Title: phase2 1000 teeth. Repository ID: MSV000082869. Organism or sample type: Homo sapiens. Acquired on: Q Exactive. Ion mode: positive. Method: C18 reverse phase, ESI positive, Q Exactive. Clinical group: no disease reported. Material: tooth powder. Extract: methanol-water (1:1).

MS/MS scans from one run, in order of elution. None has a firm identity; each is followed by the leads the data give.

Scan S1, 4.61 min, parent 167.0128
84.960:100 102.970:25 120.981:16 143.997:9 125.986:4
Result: Likely inorganic or metal-containing ion.

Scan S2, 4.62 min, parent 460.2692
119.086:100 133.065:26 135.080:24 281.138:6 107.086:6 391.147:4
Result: [M+Na]+ of C25H35N5O2; best candidate, uncertain: N=C(N)c1ccc(OCCCC2CCN(CCCOc3ccc(C(=N)N)cc3)CC2)cc1. A better scan would help confirm this.
Peak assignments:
107.086 C8H11+
119.086 C9H11+
133.065 C9H9O+
135.080 C9H11O+
281.138 C14H18N4NaO+
Ranked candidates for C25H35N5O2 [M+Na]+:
N=C(N)c1ccc(OCCCC2CCN(CCCOc3ccc(C(=N)N)cc3)CC2)cc1 (0.60)
not listed (0.40)

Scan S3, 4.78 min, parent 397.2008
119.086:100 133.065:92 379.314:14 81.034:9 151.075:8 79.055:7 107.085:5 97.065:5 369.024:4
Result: The ion is C24H29O5+. A better scan would help confirm this.
Peak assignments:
79.055 C6H7+
81.034 C5H5O+
97.065 C6H9O+
107.085 C8H11+
119.086 C9H11+
133.065 C9H9O+
151.075 C9H11O2+
Ranked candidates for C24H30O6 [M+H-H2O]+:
Dimethyldibenzylidene sorbitol, Cc1ccc(C2OC3COC(c4ccc(C)c(C)c4)OC3C(C(O)CO)O2)cc1C (0.17)
Cc1ccc(C)c(C2OC3COC(c4cc(C)ccc4C)OC3C(C(O)CO)O2)c1 (0.06)
not listed (0.77)

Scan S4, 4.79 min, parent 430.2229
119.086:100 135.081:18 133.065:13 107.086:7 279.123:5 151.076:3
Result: Likely formula C24H28O6 ([M+NH4]+, ion C24H32NO6+).
Peak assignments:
107.086 C8H11+
119.086 C9H11+
133.065 C9H9O+
135.081 C9H11O+
279.123 C15H19O5+

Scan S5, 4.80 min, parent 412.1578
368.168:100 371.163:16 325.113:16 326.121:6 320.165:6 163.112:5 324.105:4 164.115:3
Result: Reads as iron adduct ion (FeC16H36O6S+).

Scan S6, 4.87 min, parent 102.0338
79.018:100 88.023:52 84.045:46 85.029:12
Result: No confident match or formula.

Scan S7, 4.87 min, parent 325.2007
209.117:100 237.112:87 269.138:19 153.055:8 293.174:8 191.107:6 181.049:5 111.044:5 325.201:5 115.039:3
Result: Likely formula C18H28O5 ([M+H]+, ion C18H29O5+).
Peak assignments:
111.044 C6H7O2+
153.055 C8H9O3+
181.049 C9H9O4+
191.107 C12H15O2+
209.117 C12H17O3+
237.112 C13H17O4+ (loss of C5H12O)
269.138 C14H21O5+ (loss of C4H8)
293.174 C17H25O4+ (loss of CH4O)
325.201 C18H29O5+ (precursor)

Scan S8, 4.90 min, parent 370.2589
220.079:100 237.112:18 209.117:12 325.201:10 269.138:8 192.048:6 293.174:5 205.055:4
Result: The ion is C20H36NO5+. A better scan would help confirm this. Some main peaks are unassigned, so the spectrum may be mixed.

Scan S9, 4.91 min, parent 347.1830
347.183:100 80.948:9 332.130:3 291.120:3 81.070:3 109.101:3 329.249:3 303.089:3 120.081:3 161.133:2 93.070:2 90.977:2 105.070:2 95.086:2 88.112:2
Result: Neutral losses: C4H8 to 291.120. Small ions: 161.133 C12H17+, 120.081 C8H10N+, 109.101 C8H13+, 105.070 C8H9+, 95.086 C7H11+, 93.070 C7H9+, 88.112 C5H14N+, 81.070 C6H9+. Commonly read as 120.081 (phenylalanine immonium), though other structures fit.

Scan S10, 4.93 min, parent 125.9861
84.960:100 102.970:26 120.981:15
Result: Reads as calcium adduct ion (CaC3H4NO2+).

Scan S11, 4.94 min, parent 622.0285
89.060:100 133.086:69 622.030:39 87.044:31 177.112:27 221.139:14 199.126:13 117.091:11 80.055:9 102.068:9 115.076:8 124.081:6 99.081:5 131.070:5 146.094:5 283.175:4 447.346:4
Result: Small ions: 133.086 C6H13O3+, 131.070 C6H11O3+, 117.091 C6H13O2+, 115.076 C6H11O2+, 99.081 C6H11O+, 89.060 C4H9O2+, 87.044 C4H7O2+. Commonly read as 133.086 (polyethylene glycol unit), 89.060 (polyethylene glycol unit), though other structures fit.

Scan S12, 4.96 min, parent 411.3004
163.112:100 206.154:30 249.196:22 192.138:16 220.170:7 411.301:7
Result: [M+H]+ of C26H38N2O2; a weak lead is Cc1cc(CN2CCCN(Cc3cc(C)cc(C(C)C)c3O)C2)c(O)c(C(C)C)c1 or something close to it.
Peak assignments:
163.112 C11H15O+
192.138 C12H18NO+
206.154 C13H20NO+
220.170 C14H22NO+
249.196 C15H25N2O+
411.301 C26H39N2O2+ (precursor)
Ranked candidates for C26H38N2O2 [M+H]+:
Cc1cc(CN2CCCN(Cc3cc(C)cc(C(C)C)c3O)C2)c(O)c(C(C)C)c1 (0.34)
CC(C)(C)c1ccc(O)c(CN2CCCN(Cc3cc(C(C)(C)C)ccc3O)C2)c1 (0.17)
Cc1c(C)c(CN2CCCN(Cc3c(C)c(C)c(O)c(C)c3C)C2)c(C)c(C)c1O (0.07)
Cc1cc(CN2CCCN(Cc3cc(C)c(O)c(C(C)C)c3)C2)cc(C(C)C)c1O (0.05)
not listed (0.37)

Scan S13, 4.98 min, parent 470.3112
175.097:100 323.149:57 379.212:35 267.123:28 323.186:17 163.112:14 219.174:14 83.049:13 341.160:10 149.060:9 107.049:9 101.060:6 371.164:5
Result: Likely formula C25H40O7 ([M+NH4]+, ion C25H44NO7+).
Peak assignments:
83.049 C5H7O+
101.060 C5H9O2+
107.049 C7H7O+
149.060 C9H9O2+
163.112 C11H15O+
175.097 C8H15O4+
219.174 C15H23O+
267.123 C14H19O5+
323.186 C18H27O5+
341.160 C17H25O7+
Ranked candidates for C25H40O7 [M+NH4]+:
CCC(=O)OCC(CO)(CO)COC(=O)CCc1cc(C(C)(C)C)c(O)c(C(C)(C)C)c1 (in silico) (0.20)
not listed (0.80)

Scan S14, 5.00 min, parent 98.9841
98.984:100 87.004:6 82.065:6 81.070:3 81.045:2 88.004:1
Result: Best ion formula, uncertain: H4O4P+. Possibly formed in the source.

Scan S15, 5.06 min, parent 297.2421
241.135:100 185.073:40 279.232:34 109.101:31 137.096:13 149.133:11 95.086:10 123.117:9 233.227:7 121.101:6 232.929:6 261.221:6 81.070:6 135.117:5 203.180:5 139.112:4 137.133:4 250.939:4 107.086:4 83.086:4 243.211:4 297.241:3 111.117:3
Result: Likely formula C18H32O3 ([M+H]+, ion C18H33O3+). Some main peaks are unassigned, so the spectrum may be mixed.

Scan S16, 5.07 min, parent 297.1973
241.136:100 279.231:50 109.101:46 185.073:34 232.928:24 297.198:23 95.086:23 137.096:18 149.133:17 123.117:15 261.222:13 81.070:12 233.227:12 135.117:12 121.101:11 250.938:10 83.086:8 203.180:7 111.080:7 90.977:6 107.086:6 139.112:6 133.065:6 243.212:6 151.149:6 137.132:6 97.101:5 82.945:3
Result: Neutral losses: HCl to 261.222, C4H8 to 241.136. Small ions: 151.149 C11H19+, 149.133 C11H17+, 139.112 C9H15O+, 137.132 C10H17+, 137.096 C9H13O+, 135.117 C10H15+, 123.117 C9H15+, 121.101 C9H13+, 111.080 C7H11O+, 109.101 C8H13+, 107.086 C8H11+, 97.101 C7H13+, 95.086 C7H11+, 83.086 C6H11+, 81.070 C6H9+.

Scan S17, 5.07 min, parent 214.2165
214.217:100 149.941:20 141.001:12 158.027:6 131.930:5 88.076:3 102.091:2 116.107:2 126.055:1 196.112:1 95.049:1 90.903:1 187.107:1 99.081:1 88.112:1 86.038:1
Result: Best ion formula, uncertain: C13H28NO+.

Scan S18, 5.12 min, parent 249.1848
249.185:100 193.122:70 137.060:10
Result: Likely 3',5'-Bis(tert-butyl)-4'-hydroxyacetophenone, CC(=O)c1cc(C(C)(C)C)c(O)c(C(C)(C)C)c1 (C16H24O2, [M+H]+).
Peak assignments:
137.060 C8H9O2+
193.122 C12H17O2+ (*c1cc(C(C)=O)cc(C(C)(C)C)c1O)
249.185 C16H25O2+ (precursor)
Ranked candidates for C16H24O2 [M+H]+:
3',5'-Bis(tert-butyl)-4'-hydroxyacetophenone, CC(=O)c1cc(C(C)(C)C)c(O)c(C(C)(C)C)c1 (0.86)
1-(3,5-dibutyl-4-hydroxyphenyl)ethanone, CCCCc1cc(C(C)=O)cc(CCCC)c1O (0.04)
not listed (0.10)

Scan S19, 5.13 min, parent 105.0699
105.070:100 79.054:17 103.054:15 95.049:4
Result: The ion is C8H9+.
